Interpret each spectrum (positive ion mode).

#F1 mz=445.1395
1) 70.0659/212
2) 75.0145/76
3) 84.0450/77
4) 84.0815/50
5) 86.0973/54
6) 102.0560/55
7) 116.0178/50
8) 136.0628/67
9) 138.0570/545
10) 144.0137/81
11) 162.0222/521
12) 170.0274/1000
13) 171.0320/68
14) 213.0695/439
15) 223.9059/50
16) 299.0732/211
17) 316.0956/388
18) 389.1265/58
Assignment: Likely formula C17H24N4O8S ([M+H]+, ion C17H25N4O8S+). Likely class: Carboxylic acids and derivatives. A better scan would help confirm this. Estimated probability 0.91. RT = 1.4 min.
Candidates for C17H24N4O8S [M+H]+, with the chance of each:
  NC(CCC(=O)NC(CSCCCN1C(=O)C=CC1=O)C(=O)NCC(=O)O)C(=O)O (in silico), p=14%
  CC1=CC(=O)N(CCSCC(NC(=O)CCC(N)C(=O)O)C(=O)NCC(=O)O)C1=O (in silico), p=3%
  not listed, p=83%
Annotated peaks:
  m/z 70.0659 C4H8N+
  m/z 84.0450 C4H6NO+
  m/z 84.0815 C5H10N+
  m/z 86.0973 C5H12N+
  m/z 102.0560 C4H8NO2+
  m/z 144.0137 CH6NO7+
  m/z 162.0222 C5H8NO3S+
  m/z 170.0274 C7H8NO2S+
  m/z 316.0956 C12H18N3O5S+

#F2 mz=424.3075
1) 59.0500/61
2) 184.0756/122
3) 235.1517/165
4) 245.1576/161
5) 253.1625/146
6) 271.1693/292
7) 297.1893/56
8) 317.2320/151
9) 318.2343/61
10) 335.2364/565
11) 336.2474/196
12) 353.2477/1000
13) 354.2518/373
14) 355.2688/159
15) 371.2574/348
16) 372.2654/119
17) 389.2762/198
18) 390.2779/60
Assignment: Tentatively 7-Ketodeoxycholic acid, CC(CCC(=O)O)C1CCC2C3C(=O)CC4CC(O)CCC4(C)C3CC(O)C12C (C24H38O5, [M+NH4]+). Likely class: Steroids and steroid derivatives. Estimated probability 0.65. RT = 2.7 min.
Candidates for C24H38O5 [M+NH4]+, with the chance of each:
  7-Ketodeoxycholic acid, CC(CCC(=O)O)C1CCC2C3C(=O)CC4CC(O)CCC4(C)C3CC(O)C12C, p=65%
  not listed, p=35%
Annotated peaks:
  m/z 59.0500 C3H7O+
  m/z 184.0756 C12H10NO+
  m/z 317.2320 C17H33O5+
  m/z 335.2364 C24H31O+ (H11NO4 lost)
  m/z 353.2477 C24H33O2+ (H9NO3 lost)
  m/z 371.2574 C24H35O3+ (2 H2O + NH3 lost)
  m/z 372.2654 C24H36O3+•

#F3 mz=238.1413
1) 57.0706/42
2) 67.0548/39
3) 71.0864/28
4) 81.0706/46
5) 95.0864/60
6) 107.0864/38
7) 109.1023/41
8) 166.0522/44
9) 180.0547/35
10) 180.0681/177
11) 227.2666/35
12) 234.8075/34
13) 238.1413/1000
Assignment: The ion is C11H21NNaO3+. This ion alone may not settle the call. RT = 2.3 min

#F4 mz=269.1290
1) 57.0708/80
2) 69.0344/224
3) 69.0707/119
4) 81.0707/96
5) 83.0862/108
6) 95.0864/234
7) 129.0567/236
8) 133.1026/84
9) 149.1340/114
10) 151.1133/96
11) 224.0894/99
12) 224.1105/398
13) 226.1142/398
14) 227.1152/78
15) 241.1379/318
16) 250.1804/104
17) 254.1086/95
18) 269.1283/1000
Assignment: The ion is C16H17N2O2+. A better scan would help confirm this. RT = 2.7 min

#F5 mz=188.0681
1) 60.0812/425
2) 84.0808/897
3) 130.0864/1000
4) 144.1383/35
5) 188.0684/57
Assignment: The ion is C9H11NNaO2+. This ion alone may not settle the call. RT = 0.6 min

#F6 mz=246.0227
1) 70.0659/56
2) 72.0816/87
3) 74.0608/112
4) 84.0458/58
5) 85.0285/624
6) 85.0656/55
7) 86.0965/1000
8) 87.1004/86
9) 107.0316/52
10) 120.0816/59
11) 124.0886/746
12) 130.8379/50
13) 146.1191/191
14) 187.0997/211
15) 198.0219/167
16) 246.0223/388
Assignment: Likely formula C7H13NO3S2 ([M+Na]+, ion C7H13NNaO3S2+). Likely class: Carboxylic acids and derivatives. This ion alone may not settle the call. Estimated probability 0.82. RT = 1.7 min.
Annotated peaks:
  m/z 70.0659 C4H8N+
  m/z 72.0816 C4H10N+
  m/z 74.0608 C3H8NO+
  m/z 85.0285 C4H5O2+
  m/z 85.0656 C5H9O+
  m/z 86.0965 C5H12N+
  m/z 246.0223 C7H13NNaO3S2+ (precursor)

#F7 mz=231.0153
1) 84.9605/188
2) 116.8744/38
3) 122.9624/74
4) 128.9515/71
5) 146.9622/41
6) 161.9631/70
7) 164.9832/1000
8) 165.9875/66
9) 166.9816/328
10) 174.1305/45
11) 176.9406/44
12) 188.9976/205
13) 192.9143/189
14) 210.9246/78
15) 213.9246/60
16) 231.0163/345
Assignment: Reads as inorganic or metal-containing ion. Estimated probability 0.80. RT = 0.2 min

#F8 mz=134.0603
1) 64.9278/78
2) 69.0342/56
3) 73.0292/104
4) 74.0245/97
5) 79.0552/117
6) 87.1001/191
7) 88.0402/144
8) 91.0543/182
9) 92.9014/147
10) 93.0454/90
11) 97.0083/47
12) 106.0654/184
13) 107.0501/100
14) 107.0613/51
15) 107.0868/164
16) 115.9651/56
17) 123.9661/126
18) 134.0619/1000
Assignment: Neutral losses: HCN to 107.0501, CO to 106.0654, HNCO to 91.0543. Small ions: 107.0501 C7H7O+, 106.0654 C7H8N+, 91.0543 C7H7+, 79.0552 C6H7+. Commonly read as 91.0543 (benzyl or tropylium), though other structures fit. RT = 1.4 min

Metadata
Organism: Mus musculus
Instrument: Q-Exactive
Study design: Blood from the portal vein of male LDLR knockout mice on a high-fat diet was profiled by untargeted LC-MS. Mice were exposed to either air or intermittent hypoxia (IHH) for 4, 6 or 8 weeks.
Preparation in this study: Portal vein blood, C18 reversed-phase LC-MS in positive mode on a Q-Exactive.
This injection: method: C18 reversed-phase, positive mode, Q-Exactive; treatment: air (control); medium: high-fat diet; time: 8 weeks; latitude and longitude as deposited: 32.84 N, 117.26 W; material: portal vein blood; genotype: LDLR knockout
Title: Mouse Blood Metabolites
Keywords: Mouse, Blood
